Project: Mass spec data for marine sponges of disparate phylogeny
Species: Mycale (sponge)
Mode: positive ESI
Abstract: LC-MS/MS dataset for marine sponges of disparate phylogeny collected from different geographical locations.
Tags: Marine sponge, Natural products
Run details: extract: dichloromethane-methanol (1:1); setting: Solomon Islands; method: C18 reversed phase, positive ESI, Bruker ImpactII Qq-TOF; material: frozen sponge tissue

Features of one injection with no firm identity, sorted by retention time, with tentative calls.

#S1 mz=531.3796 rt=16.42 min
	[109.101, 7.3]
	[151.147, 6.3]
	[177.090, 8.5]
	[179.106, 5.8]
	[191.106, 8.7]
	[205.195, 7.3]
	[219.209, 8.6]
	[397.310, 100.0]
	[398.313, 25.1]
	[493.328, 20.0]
Small ions: 109.101 C8H13+. Formula candidates: C31H51N2O5+, score 0.27. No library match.

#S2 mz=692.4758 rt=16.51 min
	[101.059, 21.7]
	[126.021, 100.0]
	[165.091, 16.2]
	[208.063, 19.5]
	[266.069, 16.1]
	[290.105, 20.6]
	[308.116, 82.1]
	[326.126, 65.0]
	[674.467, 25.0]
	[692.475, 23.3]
Losses from the precursor: H2O to 674.467. Formula candidates: C36H70NO9S+, score 0.60. If right, neutral C36H69NO9S, [M+H]+. Under C36H70NO9S+: main product ions: 674.467 C36H68NO8S+, 326.126 C12H24NO7S+, 308.116 C12H22NO6S+, 290.105 C12H20NO5S+, 266.069 C9H16NO6S+, 208.063 C7H14NO4S+, 165.091 C10H13O2+, 126.021 C2H8NO3S+, 101.059 C5H9O2+. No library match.

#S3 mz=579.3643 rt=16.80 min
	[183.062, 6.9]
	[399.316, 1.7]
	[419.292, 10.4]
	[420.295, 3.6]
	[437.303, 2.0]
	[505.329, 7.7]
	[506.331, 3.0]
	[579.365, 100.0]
[M+Na]+ of C34H52O6; a weak lead is CCC(=O)OC(C)CC(=O)OC1CC2C3(C)CCCC(C)(CC)C3CCC2(C)C2CC=C(C(C)=O)C(C=O)C12C or something close to it. Class: Prenol lipids.
Peaks:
- 579.365 precursor
- 183.062 C7H12NaO4+
Ranked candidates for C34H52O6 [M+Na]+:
- CCC(=O)OC(C)CC(=O)OC1CC2C3(C)CCCC(C)(CC)C3CCC2(C)C2CC=C(C(C)=O)C(C=O)C12C, p=37%
- CCOC(=O)C(C)CC(=O)OC1CC2C3(C)CCCC(C)(CC)C3CCC2(C)C2CC=C(C(C)=O)C(C=O)C12C, p=4%
- not listed, p=59%

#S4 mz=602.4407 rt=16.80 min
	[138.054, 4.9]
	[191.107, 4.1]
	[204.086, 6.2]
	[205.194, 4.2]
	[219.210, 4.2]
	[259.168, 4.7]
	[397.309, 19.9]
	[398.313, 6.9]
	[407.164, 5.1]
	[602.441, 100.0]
Best ion formula, uncertain: C36H60NO6+.
Peaks:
- 602.441 precursor
- 397.309 C27H41O2+
- 259.168 C17H23O2+
- 219.210 C16H27+
- 204.086 C8H14NO5+
- 191.107 C12H15O2+
- 138.054 C7H8NO2+

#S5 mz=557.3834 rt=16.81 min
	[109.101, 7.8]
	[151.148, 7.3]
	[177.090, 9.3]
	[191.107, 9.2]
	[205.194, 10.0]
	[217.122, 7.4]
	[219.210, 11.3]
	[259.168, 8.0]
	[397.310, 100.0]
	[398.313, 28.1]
Likely formula C34H52O6 ([M+H]+, ion C34H53O6+).
Peaks:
- 397.310 C27H41O2+
- 259.168 C17H23O2+
- 219.210 C16H27+
- 217.122 C14H17O2+
- 191.107 C12H15O2+
- 177.090 C11H13O2+
- 109.101 C8H13+
Ranked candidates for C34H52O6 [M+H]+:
- CCC(CC(=O)OC1CC2C3(C)CCCC(C)(CC)C3CCC2(C)C2CC=C(C(C)=O)C(C=O)C12C)OC(C)=O, p=12%
- CCC(=O)OC(C)CC(=O)OC1CC2C3(C)CCCC(C)(CC)C3CCC2(C)C2CC=C(C(C)=O)C(C=O)C12C, p=6%
- not listed, p=82%

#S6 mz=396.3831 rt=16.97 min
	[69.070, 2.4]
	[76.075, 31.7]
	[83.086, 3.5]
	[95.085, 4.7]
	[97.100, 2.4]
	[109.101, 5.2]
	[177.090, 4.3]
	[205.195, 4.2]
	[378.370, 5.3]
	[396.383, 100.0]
Probably FA 22:1 amide of isopropanolamine, C25H49NO2, as [M+H]+.
Peaks:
- 396.383 precursor
- 378.370 C25H48NO+
- 109.101 C8H13+
- 97.100 C7H13+
- 95.085 C7H11+
- 83.086 C6H11+
- 76.075 C3H10NO+
- 69.070 C5H9+

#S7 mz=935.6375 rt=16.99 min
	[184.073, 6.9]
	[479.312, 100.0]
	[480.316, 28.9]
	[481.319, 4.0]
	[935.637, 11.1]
Best ion formula, uncertain: C58H88NaO8+.

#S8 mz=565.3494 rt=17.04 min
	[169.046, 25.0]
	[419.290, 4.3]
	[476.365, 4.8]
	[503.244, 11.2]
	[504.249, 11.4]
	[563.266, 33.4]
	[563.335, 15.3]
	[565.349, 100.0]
Likely formula C33H50O6 ([M+Na]+, ion C33H50NaO6+).

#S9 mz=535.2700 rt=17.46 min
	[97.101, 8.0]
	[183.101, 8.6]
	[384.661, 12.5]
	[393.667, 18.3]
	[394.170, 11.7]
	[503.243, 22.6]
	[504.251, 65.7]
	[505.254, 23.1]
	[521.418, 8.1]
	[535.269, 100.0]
Likely formula C33H34N4O3 ([M+H]+, ion C33H35N4O3+). Class: Tetrapyrroles and derivatives.
Peaks:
- 535.269 precursor
- 503.243 C32H31N4O2+
- 183.101 C10H15O3+
- 97.101 C7H13+
Ranked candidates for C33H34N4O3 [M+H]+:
- C=Cc1c2[nH]c(c1C)C=C1NC(=C3c4[nH]c(c(C)c4C(=O)C3C(=O)[O+]=C)C=c3[n-]c(c(C)c3CC)=C2)C(C)C1C, p=10%
- not listed, p=90%

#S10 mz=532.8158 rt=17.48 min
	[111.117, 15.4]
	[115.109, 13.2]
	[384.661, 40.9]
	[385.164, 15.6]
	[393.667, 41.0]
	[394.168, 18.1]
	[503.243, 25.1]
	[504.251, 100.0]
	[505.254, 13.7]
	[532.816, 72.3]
Small ions: 111.117 C8H15+. Formula: undetermined. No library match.

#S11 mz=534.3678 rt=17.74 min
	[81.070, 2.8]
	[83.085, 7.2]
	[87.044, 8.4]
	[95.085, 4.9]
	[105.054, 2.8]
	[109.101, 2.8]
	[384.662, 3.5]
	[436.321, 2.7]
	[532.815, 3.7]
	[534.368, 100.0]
Small ions: 109.101 C8H13+, 105.054 C4H9O3+, 95.085 C7H11+, 87.044 C4H7O2+, 83.085 C6H11+, 81.070 C6H9+. Formula: undetermined. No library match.

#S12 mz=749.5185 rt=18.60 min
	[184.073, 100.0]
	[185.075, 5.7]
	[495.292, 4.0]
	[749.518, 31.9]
Tentatively the lipid SM 37:7;O3 (C42H73N2O7P, [M+H]+).
Peaks:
- 749.518 precursor
- 184.073 C5H15NO4P+
